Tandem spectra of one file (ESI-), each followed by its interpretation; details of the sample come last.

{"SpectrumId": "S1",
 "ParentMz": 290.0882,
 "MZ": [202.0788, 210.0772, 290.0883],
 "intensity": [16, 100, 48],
 "annotation": ["", "C10H12NO4- (loss of CH4O4)", "C11H16NO8- precursor"]}
-> Ion C11H16NO8-, likely [M-H]- of C11H17NO8; structure open. Likely class: Carboxylic acids and derivatives. This scan alone may not settle the call. Confidence 0.93.
Ranked candidates for C11H17NO8 [M-H]-: CC(C)C(NC(=O)C(O)(CC(=O)O)CC(=O)O)C(=O)O (in silico) 0.10; CC(C)C(NC(=O)CC(O)(CC(=O)O)C(=O)O)C(=O)O (in silico) 0.08; other 0.82

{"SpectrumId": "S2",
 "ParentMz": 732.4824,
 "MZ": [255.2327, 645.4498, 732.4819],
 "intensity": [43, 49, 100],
 "annotation": ["C16H31O2-", "C35H66O8P- (loss of C3H5NO2)", "C38H71NO10P- precursor"]}
-> Ion C38H71NO10P-, likely [M-H]- of C38H72NO10P; structure open. Likely class: Glycerophospholipids. Confidence 0.85.

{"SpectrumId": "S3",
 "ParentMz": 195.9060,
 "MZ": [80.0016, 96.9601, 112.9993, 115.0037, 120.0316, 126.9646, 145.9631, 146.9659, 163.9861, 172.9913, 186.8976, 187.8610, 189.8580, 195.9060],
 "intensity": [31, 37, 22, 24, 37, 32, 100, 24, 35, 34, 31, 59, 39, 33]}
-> Reads as inorganic or metal-containing ion. Confidence 0.80.

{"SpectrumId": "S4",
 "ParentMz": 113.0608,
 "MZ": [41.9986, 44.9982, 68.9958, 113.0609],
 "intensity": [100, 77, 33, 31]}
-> Ion formula probably C6H9O2-.

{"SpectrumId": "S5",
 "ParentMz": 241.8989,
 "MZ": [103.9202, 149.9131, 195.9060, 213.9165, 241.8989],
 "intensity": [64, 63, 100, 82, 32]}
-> Reads as inorganic or metal-containing ion. Confidence 0.80.

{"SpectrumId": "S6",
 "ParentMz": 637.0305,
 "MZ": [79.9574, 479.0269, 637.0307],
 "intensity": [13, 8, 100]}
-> Reads as inorganic or metal-containing ion. This scan alone may not settle the call. Confidence 0.78.

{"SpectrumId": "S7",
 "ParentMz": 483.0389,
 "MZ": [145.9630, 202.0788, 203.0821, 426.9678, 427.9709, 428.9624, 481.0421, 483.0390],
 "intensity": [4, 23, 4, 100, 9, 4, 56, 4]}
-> Ion formula probably C24H17O7S2-. The selected precursor is its M+2 isotope peak.

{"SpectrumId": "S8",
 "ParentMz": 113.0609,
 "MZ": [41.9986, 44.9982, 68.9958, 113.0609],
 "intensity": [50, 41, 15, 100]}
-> Ion formula probably C6H9O2-.

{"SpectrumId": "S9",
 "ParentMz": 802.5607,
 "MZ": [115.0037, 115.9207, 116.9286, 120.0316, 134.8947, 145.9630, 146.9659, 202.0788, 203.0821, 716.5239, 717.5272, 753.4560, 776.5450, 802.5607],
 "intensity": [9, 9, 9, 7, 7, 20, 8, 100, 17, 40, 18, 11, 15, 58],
 "annotation": ["C4H3O4-", "", "", "", "", "", "", "", "", "C39H75NO8P- (loss of C4H6O2)", "", "", "C41H79NO10P- (loss of C2H2)", "C43H81NO10P- precursor"]}
-> Ion C43H81NO10P-, likely [M+HCOO]- of C42H80NO8P; structure open. This scan alone may not settle the call. Confidence 0.90.

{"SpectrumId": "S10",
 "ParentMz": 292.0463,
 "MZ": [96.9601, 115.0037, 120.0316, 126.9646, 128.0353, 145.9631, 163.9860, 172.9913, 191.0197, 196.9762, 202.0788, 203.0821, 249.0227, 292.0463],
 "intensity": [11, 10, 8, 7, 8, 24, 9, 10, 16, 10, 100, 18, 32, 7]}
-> Small ions: 128.0353 C5H6NO3-, 115.0037 C4H3O4-. No confident formula. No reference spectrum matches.

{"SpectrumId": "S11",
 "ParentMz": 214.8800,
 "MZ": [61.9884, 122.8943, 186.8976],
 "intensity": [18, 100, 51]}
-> Reads as inorganic or metal-containing ion. Confidence 0.80.

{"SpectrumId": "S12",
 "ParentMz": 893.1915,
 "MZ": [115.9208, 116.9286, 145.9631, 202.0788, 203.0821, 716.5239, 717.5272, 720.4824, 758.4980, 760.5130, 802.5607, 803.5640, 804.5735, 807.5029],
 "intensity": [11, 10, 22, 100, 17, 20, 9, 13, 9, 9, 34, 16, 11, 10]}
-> No confident formula. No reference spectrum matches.

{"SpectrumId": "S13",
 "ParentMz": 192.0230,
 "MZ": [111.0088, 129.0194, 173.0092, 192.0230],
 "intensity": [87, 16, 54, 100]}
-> [M-H]- of C6H8O7, probably Citric acid, O=C(O)CC(O)(CC(=O)O)C(=O)O. Likely class: Carboxylic acids and derivatives. The selected precursor is its M+1 isotope peak. Confidence 0.86.

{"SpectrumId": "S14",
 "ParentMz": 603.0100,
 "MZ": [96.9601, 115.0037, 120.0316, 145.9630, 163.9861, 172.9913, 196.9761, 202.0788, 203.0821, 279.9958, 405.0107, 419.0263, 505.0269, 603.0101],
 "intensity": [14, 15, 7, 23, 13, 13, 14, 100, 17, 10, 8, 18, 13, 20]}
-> Small ions: 115.0037 C4H3O4-. No confident formula. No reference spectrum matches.

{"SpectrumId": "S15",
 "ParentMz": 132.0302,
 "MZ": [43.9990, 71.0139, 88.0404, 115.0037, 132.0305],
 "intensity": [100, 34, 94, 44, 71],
 "annotation": ["", "C3H3O2- (loss of CH3NO2)", "C3H6NO2- (loss of CO2)", "C4H3O4- (loss of NH3)", "C4H6NO4- precursor"]}
-> [M-H]- of C4H7NO4, probably Aspartic acid, NC(CC(=O)O)C(=O)O. Likely class: Carboxylic acids and derivatives. Confidence 0.81.
Ranked candidates for C4H7NO4 [M-H]-: Aspartic acid, NC(CC(=O)O)C(=O)O 0.81; other 0.19

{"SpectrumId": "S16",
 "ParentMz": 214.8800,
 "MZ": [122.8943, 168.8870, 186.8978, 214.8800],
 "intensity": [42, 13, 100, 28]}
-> Reads as inorganic or metal-containing ion. Confidence 0.80.

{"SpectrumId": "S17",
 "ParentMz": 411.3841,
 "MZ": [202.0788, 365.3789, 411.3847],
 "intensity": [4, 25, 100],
 "annotation": ["", "C25H49O- (loss of CH2O2)", "C26H51O3- precursor"]}
-> Composition C26H51O3-; not identified further. Likely class: Fatty Acyls. This scan alone may not settle the call. Confidence 0.98.

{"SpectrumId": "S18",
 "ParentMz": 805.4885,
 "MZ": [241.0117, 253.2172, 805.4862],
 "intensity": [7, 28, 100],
 "annotation": ["C6H10O8P-", "C16H29O2-", "C41H74O13P- precursor"]}
-> Ion formula probably C41H74O13P-. Confidence 0.86.

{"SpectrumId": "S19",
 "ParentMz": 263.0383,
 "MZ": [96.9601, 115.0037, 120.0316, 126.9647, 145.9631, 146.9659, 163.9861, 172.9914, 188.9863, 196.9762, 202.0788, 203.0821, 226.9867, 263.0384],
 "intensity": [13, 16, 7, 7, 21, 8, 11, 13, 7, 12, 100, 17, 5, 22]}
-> Ion formula probably C13H11O4S-. This scan alone may not settle the call. Much of the strong signal is not assigned to this ion.

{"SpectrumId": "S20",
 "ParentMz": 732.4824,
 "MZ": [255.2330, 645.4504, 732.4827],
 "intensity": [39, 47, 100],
 "annotation": ["C16H31O2-", "C35H66O8P- (loss of C3H5NO2)", "C38H71NO10P- precursor"]}
-> Ion C38H71NO10P-, likely [M-H]- of C38H72NO10P; structure open. Likely class: Glycerophospholipids. Confidence 0.85.

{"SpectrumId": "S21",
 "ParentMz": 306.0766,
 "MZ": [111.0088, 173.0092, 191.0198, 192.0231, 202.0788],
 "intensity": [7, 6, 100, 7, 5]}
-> Small ions: 173.0092 C6H5O6-, 111.0088 C5H3O3-. No confident formula. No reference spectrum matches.

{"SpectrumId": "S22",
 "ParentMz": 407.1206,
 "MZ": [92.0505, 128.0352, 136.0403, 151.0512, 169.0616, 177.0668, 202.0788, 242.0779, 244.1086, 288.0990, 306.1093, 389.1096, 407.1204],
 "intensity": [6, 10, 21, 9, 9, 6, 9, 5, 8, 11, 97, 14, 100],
 "annotation": ["C6H6N-", "C5H6NO3-", "C7H6NO2-", "C7H7N2O2-", "C7H9N2O3-", "C9H9N2O2-", "", "C9H12N3O5-", "C13H14N3O2-", "C14H14N3O4-", "C14H16N3O5-", "C17H17N4O7- (loss of H2O)", "C17H19N4O8- precursor"]}
-> Ion C17H19N4O8-, likely [M-H]- of C17H20N4O8; structure open. Likely class: Carboxylic acids and derivatives. Confidence 0.89.
Ranked candidates for C17H20N4O8 [M-H]-: CC(=NNc1ccccc1C(=O)NC(CCC(=O)O)C(=O)O)C(=O)NCC(=O)O (in silico) 0.11; other 0.89

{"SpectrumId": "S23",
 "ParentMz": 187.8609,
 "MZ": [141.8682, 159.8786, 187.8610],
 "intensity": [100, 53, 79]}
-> Reads as inorganic or metal-containing ion. Confidence 0.80.

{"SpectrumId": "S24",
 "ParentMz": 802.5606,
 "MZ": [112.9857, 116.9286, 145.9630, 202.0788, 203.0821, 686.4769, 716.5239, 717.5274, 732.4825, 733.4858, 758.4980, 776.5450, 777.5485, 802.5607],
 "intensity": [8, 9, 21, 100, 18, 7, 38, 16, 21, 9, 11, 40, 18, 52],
 "annotation": ["", "", "", "", "", "C37H69NO8P-", "C39H75NO8P- (loss of C4H6O2)", "", "C38H71NO10P- (loss of C5H10)", "", "C40H73NO10P- (loss of C3H8)", "C41H79NO10P- (loss of C2H2)", "", "C43H81NO10P- precursor"]}
-> Ion C43H81NO10P-, likely [M+HCOO]- of C42H80NO8P; structure open. Likely class: Glycerophospholipids. This scan alone may not settle the call. Confidence 0.90.

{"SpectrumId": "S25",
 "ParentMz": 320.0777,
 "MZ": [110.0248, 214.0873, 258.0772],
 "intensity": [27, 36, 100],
 "annotation": ["C5H4NO2-", "C13H12NO2-", "C14H12NO4- (loss of CH2O3)"]}
-> Ion C15H14NO7-, likely [M-H]- of C15H15NO7; structure open. Confidence 0.87.
Ranked candidates for C15H15NO7 [M-H]-: O=C(O)CC1(O)CC(=O)N(C(Cc2ccccc2)C(=O)O)C1=O 0.18; other 0.82

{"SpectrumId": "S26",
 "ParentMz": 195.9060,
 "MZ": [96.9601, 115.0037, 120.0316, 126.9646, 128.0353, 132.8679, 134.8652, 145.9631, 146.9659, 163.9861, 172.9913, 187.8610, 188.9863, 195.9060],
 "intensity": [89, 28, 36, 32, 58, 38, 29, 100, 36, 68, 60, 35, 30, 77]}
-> Reads as inorganic or metal-containing ion. Confidence 0.80.

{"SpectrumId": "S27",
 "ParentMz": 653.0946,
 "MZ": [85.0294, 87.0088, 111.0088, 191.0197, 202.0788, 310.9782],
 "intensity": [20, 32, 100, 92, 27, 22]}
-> Small ions: 111.0088 C5H3O3-, 87.0088 C3H3O3-, 85.0294 C4H5O2-. No confident formula. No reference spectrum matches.

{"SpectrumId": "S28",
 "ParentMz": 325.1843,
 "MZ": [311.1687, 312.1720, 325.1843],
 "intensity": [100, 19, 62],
 "annotation": ["C17H27O3S- (loss of CH2)", "", "C18H29O3S- precursor"]}
-> Composition C18H29O3S-; not identified further. Confidence 1.00.

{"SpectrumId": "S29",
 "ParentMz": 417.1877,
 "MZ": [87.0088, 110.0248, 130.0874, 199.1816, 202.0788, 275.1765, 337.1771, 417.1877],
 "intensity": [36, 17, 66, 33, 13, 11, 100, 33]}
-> Formula candidates: C18H29N2O9- 0.85. If right, neutral C18H30N2O9, [M-H]-. If C18H29N2O9-: fragments: 337.1771 C17H25N2O5-, 275.1765 C16H23N2O2-, 199.1816 C11H23N2O-, 130.0874 C6H12NO2-, 110.0248 C5H4NO2-, 87.0088 C3H3O3-. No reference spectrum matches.
